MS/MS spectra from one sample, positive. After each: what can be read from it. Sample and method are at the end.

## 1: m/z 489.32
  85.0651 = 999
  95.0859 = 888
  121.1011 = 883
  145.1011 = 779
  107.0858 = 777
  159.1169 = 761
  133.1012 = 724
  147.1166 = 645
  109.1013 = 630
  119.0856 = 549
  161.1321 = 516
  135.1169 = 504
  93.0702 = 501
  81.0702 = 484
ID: Fragments with one fitting formula: 119.0856 C9H11+, 109.1013 C8H13+, 107.0858 C8H11+, 95.0859 C7H11+, 93.0702 C7H9+, 85.0651 C5H9O+, 81.0702 C6H9+. No confident formula. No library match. It comes off at 189 s.

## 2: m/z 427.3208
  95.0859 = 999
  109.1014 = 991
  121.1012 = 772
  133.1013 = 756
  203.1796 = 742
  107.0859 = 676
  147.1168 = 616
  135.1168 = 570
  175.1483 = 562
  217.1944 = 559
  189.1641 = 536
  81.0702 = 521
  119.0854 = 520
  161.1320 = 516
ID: Fragments with one fitting formula: 119.0854 C9H11+, 109.1014 C8H13+, 107.0859 C8H11+, 95.0859 C7H11+, 81.0702 C6H9+. No confident formula. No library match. It comes off at 174 s.

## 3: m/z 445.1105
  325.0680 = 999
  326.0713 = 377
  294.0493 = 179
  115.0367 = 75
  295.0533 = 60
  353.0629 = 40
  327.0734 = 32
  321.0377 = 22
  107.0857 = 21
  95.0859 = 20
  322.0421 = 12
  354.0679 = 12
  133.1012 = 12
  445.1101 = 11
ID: No confident formula. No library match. It comes off at 185 s.

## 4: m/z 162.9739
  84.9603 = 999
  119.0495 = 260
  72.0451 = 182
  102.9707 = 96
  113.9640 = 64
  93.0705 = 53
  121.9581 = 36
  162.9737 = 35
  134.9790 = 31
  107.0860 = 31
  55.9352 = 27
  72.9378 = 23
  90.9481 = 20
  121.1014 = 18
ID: Reads as inorganic or metal-containing ion. It comes off at 163 s.

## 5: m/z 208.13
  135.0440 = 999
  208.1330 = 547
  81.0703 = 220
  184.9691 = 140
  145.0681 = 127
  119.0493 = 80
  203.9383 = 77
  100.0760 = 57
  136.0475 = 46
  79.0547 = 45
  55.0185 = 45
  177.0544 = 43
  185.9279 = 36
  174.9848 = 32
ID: Fragments with one fitting formula: 100.0760 C5H10NO+, 81.0703 C6H9+. No confident formula. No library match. It comes off at 142 s.

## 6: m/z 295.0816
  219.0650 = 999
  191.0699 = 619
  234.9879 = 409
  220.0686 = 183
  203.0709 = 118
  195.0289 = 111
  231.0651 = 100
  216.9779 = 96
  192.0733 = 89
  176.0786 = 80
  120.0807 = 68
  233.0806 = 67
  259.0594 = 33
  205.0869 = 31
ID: Fragments with one fitting formula: 120.0807 C8H10N+. No confident formula. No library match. It comes off at 179 s.

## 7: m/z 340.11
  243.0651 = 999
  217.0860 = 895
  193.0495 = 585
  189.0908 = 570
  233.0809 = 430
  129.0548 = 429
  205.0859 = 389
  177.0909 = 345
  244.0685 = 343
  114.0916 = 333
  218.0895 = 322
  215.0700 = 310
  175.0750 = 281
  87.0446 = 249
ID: C16H19O8+; most likely C16H18O8 as [M+H]+. No structure assigned. The selected precursor is its M+1 isotope peak. It comes off at 182 s.

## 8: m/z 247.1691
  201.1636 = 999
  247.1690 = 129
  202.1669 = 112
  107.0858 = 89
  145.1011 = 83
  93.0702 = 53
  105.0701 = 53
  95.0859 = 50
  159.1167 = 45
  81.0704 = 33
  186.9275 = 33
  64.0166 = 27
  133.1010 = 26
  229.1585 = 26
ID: Fragments with one fitting formula: 107.0858 C8H11+, 105.0701 C8H9+, 95.0859 C7H11+, 93.0702 C7H9+. No confident formula. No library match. It comes off at 173 s.

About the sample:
Source: Euphorbiaceae
MS platform: Q-Exactive Plus
Preparation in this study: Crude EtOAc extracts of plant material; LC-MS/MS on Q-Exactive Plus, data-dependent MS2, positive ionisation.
Method: Q-Exactive Plus, ddMS2, positive mode
Setting: New Caledonia
Material: plant crude extract
Extract: ethyl acetate
Data set: New Caledonian Euphorbiaceae part2
